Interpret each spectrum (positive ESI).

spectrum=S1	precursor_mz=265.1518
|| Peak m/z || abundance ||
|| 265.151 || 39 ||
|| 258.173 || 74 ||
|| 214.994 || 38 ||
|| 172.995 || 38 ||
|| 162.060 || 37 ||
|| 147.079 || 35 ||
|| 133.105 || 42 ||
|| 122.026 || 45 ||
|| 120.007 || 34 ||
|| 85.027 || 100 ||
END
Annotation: Unassigned. Retention time: 3.3 min.

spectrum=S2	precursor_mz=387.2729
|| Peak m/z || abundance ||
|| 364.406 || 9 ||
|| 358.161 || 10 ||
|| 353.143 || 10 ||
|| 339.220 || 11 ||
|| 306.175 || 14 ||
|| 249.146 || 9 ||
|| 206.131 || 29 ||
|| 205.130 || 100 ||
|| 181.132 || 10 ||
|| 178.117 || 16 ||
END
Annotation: Composition C20H36N4NaO2+; not identified further. A better scan would help confirm this. Retention time: 3.4 min.

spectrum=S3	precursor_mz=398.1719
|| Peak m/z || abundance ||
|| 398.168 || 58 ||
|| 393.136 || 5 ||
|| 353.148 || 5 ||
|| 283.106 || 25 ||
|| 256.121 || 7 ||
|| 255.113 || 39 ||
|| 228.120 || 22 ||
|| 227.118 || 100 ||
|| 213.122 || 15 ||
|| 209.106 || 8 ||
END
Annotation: Best ion formula, uncertain: C21H24N3O5+. A better scan would help confirm this. Retention time: 3.4 min.
Peaks: 209.106 = C14H13N2+ loss of C7H11NO5; 213.122 = C10H17N2O3+ loss of C11H7NO2; 227.118 = C14H15N2O+ loss of C7H9NO4; 255.113 = C15H15N2O2+ loss of C6H9NO3; 283.106 = C16H15N2O3+ loss of C5H9NO2; 353.148 = C20H21N2O4+ loss of CH3NO; 398.168 = C21H24N3O5+ (precursor)

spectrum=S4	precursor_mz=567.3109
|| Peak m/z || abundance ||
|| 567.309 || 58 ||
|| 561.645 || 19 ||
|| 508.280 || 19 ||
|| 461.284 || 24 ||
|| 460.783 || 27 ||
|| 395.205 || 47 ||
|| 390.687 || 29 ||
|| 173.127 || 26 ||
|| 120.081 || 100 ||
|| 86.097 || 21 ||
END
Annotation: Low-mass fragments fit 120.081 C8H10N+, 86.097 C5H12N+. Commonly read as 120.081 (phenylalanine immonium), 86.097 (leucine or isoleucine immonium), though other structures fit. Retention time: 3.5 min.

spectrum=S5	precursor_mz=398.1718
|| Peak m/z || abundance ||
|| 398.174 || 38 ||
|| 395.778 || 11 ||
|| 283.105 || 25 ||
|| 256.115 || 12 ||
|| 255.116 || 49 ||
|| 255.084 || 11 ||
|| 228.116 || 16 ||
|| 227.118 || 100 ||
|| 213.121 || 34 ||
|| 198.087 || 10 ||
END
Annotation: Best ion formula, uncertain: C21H24N3O5+. A better scan would help confirm this. Retention time: 3.5 min.
Structure candidates for C21H23N3O5 [M+H]+, most likely first: O=C(Cc1c[nH]c2ccccc12)C(=O)N1CCCC1C(=O)N1CCCC1C(=O)O (in silico) (0.11); none of these (0.89)
Peaks: 198.087 = C8H12N3O3+; 227.118 = C14H15N2O+ loss of C7H9NO4; 255.084 = C10H13N3O5+•; 255.116 = C20H15+ loss of CH9N3O5; 398.174 = C21H24N3O5+ (precursor)

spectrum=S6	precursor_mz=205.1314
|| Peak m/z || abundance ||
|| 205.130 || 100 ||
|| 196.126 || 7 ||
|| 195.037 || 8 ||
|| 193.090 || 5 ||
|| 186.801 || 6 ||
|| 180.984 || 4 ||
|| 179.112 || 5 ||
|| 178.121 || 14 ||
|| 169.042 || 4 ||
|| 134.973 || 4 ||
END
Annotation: Composition C10H18N2NaO+; not identified further. A better scan would help confirm this. Retention time: 3.5 min.

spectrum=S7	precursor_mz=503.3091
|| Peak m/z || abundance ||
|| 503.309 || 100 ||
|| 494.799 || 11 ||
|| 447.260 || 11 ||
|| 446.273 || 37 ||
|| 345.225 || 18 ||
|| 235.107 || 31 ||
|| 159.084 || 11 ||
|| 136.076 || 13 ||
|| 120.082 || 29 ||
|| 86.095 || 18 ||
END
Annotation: No annotation. Retention time: 3.6 min.

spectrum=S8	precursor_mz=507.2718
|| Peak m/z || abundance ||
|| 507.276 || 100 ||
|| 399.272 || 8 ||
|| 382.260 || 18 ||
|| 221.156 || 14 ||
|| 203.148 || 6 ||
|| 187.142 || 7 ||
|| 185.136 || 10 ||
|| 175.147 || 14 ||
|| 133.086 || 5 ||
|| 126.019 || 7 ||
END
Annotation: Low-mass fragments fit 133.086 C6H13O3+. Commonly read as 133.086 (polyethylene glycol unit), though other structures fit. Retention time: 3.8 min.

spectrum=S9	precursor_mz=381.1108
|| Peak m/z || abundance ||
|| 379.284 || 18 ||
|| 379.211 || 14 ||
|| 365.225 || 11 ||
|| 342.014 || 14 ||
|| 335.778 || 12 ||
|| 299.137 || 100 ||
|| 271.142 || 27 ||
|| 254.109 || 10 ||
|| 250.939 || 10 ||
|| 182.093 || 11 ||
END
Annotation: Best ion formula, uncertain: C17H21N2O6S+. Retention time: 3.8 min.
Peaks: 182.093 = C10H14O3+•; 299.137 = C17H19N2O3+ loss of H2O3S

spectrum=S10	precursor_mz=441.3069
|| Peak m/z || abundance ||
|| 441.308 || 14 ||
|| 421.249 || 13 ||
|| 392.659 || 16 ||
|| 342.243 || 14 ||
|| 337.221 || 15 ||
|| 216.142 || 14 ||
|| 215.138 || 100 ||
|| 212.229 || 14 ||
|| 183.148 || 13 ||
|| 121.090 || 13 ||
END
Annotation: Composition C22H41N4O5+; not identified further. A better scan would help confirm this. Retention time: 3.8 min.

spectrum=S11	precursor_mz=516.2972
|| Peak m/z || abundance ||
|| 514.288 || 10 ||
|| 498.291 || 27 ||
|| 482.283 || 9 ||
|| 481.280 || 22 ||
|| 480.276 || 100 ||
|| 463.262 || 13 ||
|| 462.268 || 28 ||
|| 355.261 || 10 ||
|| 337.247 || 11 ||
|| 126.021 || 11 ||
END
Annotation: Composition C26H46NO7S+; not identified further. A better scan would help confirm this. Retention time: 3.9 min.

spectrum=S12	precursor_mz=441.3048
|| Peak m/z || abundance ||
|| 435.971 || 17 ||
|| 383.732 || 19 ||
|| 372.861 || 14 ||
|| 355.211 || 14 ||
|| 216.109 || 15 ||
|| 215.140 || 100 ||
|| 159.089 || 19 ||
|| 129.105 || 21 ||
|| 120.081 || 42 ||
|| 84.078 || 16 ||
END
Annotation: Best ion formula, uncertain: C22H41N4O5+. A better scan would help confirm this. Retention time: 3.9 min.

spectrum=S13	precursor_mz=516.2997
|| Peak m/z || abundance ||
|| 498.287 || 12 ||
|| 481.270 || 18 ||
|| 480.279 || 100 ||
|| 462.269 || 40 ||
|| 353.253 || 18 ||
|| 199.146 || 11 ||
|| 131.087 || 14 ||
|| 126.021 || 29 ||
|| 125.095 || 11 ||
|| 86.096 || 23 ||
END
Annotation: Composition C26H46NO7S+; not identified further. Retention time: 3.9 min.

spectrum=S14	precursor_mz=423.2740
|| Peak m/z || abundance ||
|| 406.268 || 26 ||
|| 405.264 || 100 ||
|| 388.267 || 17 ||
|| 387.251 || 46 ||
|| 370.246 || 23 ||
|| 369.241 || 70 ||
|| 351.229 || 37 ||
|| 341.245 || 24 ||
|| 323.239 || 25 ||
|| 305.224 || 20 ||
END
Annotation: C24H39O6+; most likely C24H38O6 as [M+H]+. No structure assigned. A better scan would help confirm this. Retention time: 3.9 min.
Structure candidates for C24H38O6 [M+H]+, most likely first: CC(CCC(=O)O)C1CCC2C3C(O)CC4CC(O)CCC4(C)C3C(=O)C(O)C12C (0.13); CC(C=CC(=O)O)C1CCC2C3C(O)C(O)C4CC(O)CCC4(C)C3CC(O)C12C (0.12); CC(CCC(=O)O)C1CCC2C3C(O)CC4CC(O)CCC4(C)C3(O)CC(=O)C12C (0.05); none of these (0.70)
Peaks: 305.224 = C23H29+ loss of CH10O6; 341.245 = C23H33O2+ loss of CH6O4; 351.229 = C24H31O2+ loss of H8O4; 369.241 = C24H33O3+ loss of 3 H2O; 387.251 = C24H35O4+ loss of 2 H2O; 405.264 = C24H37O5+ loss of H2O

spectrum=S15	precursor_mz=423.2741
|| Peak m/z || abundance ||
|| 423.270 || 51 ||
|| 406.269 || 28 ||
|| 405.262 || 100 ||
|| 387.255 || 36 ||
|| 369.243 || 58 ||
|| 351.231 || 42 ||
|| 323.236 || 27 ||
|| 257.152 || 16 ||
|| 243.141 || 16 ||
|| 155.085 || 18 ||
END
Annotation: Formula candidates: C24H39O6+ (59% of fragment height). Assuming C24H39O6+: fragment formulas: 405.262 C24H37O5+, 369.243 C24H33O3+, 351.231 C24H31O2+, 323.236 C23H31O+, 155.085 C12H11+. Neutral losses: H2O to 405.262, 3 H2O to 369.243. Retention time: 4.0 min.

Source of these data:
Organism: Mus musculus
Mass spectrometer: maXis
Preparation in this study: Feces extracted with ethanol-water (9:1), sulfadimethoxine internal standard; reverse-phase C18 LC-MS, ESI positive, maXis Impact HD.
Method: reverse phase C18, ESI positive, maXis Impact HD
Time: 11 months
Antibiotics: none
Strain: C57Bl/6
Health: HCC
Extract: ethanol-water (9:1)
Material: feces
Treatment: high-fat diet
Data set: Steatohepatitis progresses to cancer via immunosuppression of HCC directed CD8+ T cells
